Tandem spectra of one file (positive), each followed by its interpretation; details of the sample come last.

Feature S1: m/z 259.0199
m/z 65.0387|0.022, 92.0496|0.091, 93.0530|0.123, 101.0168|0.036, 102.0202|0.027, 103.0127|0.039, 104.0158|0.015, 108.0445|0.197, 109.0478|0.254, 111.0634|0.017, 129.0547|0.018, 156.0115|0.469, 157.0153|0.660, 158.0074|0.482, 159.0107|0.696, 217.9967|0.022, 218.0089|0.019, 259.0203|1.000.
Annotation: Unknown. Retention time: 8.6 min.

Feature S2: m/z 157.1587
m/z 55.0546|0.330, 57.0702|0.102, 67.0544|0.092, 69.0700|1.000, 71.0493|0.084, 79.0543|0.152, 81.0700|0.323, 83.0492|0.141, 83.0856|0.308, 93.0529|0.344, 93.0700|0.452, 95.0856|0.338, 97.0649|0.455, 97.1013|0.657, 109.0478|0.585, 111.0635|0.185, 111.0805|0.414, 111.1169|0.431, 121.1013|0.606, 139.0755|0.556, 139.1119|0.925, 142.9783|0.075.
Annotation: Ion C10H21O+, likely [M+H]+ of C10H20O; structure open. Some main peaks are unassigned, so the spectrum may be mixed. Retention time: 8.7 min.

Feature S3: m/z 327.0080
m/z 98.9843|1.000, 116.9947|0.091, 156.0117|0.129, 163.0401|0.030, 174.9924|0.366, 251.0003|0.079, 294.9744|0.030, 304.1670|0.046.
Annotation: Best ion formula, uncertain: C9H19Cl3O4P+. Class: Organic phosphoric acids and derivatives. Retention time: 8.7 min.
Structure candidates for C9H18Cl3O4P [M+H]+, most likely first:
- 0.30 Tris(1-chloro-2-propyl)phosphate, CC(CCl)OP(=O)(OC(C)CCl)OC(C)CCl
- 0.04 Tris(2-chloropropyl) phosphate, CC(Cl)COP(=O)(OCC(C)Cl)OCC(C)Cl
- 0.66 none of these

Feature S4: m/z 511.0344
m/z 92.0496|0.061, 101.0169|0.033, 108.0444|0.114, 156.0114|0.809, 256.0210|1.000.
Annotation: Possibly a dimer of the ion at 256.0210. By mass alone: 108.0444 C6H6NO+, 92.0496 C6H6N+. Retention time: 8.6 min.

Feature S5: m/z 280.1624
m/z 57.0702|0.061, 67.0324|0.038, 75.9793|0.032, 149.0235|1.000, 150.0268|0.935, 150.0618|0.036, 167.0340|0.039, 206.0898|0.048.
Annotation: [M+H]+ of C16H22O4; a weak lead is Dibutyl phthalate, CCCCOC(=O)c1ccccc1C(=O)OCCCC or something close to it. Class: Benzene and substituted derivatives. The selected precursor is its M+1 isotope peak. Retention time: 8.7 min.

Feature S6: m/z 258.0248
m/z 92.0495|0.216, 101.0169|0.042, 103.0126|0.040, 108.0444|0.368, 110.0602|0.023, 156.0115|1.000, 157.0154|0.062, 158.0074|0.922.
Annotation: Not annotated. Retention time: 8.6 min.

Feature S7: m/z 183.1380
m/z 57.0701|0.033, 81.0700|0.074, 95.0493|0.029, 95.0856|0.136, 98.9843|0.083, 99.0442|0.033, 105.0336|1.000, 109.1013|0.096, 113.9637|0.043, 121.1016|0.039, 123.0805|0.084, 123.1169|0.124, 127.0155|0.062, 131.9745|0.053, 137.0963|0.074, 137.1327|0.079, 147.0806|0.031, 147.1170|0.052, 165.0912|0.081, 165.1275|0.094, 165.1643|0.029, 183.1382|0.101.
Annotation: Ion C11H19O2+, likely [M+H]+ of C11H18O2; structure open. Some main peaks are unassigned, so the spectrum may be mixed. Retention time: 8.8 min.

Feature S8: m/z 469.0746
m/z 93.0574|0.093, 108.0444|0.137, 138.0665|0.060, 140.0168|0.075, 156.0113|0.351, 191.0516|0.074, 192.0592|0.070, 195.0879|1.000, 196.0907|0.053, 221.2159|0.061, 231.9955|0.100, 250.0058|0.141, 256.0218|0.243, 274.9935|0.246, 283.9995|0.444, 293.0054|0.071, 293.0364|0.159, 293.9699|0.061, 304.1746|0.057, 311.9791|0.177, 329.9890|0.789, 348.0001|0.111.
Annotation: By mass alone: 138.0665 C6H8N3O+, 108.0444 C6H6NO+. Retention time: 8.6 min.

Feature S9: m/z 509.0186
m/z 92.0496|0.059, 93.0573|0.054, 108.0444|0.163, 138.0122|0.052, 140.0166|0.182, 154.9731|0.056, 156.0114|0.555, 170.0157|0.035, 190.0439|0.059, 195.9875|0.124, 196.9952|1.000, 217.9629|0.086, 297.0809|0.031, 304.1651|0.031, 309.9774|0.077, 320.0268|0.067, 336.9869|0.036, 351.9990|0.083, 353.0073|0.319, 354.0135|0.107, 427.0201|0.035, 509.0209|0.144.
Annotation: By mass alone: 108.0444 C6H6NO+, 92.0496 C6H6N+. Retention time: 8.6 min.

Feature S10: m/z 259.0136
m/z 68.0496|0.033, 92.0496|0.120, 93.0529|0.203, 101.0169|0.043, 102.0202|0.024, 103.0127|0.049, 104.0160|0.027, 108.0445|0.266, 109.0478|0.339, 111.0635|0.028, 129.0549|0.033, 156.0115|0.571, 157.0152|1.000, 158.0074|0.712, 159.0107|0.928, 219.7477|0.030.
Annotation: By mass alone: 108.0445 C6H6NO+, 92.0496 C6H6N+. Retention time: 8.6 min.

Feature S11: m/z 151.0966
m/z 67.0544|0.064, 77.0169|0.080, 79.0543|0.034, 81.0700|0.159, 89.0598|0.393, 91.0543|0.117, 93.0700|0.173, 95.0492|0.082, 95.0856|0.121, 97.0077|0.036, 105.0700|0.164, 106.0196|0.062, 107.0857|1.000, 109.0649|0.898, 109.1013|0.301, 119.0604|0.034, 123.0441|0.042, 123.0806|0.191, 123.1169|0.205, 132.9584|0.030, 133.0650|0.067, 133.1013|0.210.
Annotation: Ion C6H15O4+, likely [M+H]+ of C6H14O4; structure open. Some main peaks are unassigned, so the spectrum may be mixed. Retention time: 8.6 min.

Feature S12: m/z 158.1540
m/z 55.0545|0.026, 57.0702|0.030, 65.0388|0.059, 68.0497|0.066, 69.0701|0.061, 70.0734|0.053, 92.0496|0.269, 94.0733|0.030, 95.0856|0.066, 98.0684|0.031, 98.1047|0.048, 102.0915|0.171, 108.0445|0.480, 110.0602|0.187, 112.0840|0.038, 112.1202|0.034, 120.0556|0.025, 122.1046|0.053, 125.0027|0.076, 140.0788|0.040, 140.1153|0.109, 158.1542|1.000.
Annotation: Ion C9H20NO+, likely [M+H]+ of C9H19NO; structure open. Retention time: 8.6 min.

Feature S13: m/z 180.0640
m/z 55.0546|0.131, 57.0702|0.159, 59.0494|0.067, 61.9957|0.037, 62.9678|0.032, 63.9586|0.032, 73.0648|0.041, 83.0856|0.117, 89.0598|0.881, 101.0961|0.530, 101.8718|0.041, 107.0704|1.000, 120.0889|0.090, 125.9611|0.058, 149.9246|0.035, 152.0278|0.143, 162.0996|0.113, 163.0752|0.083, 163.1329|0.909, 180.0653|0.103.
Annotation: By mass alone: 107.0704 C4H11O3+, 89.0598 C4H9O2+, 83.0856 C6H11+, 59.0494 C3H7O+, 57.0702 C4H9+, 55.0546 C4H7+. Possible markers: 89.0598 (polyethylene glycol unit). Retention time: 8.6 min.

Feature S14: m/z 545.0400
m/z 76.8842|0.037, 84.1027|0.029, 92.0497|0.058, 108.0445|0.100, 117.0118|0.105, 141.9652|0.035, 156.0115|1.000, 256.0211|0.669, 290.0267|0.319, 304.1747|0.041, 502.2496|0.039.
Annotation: By mass alone: 108.0445 C6H6NO+, 92.0497 C6H6N+. Retention time: 8.7 min.

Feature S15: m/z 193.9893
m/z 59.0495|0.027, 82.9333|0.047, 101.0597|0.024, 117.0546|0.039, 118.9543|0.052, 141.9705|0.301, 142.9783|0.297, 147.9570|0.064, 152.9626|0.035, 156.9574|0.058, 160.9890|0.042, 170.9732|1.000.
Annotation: Likely inorganic or metal-containing ion. Retention time: 8.7 min.

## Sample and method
Mass spectrometer: Q Exactive HF
Preparation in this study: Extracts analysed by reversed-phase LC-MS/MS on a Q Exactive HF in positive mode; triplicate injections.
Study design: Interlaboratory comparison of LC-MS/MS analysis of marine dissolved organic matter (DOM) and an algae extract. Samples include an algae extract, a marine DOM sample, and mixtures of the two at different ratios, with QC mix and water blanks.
Run type: pooled QC
Method: positive mode LC-MS/MS, Q Exactive HF
Project: DOM Interlab-LCMS 2021 - Lab24
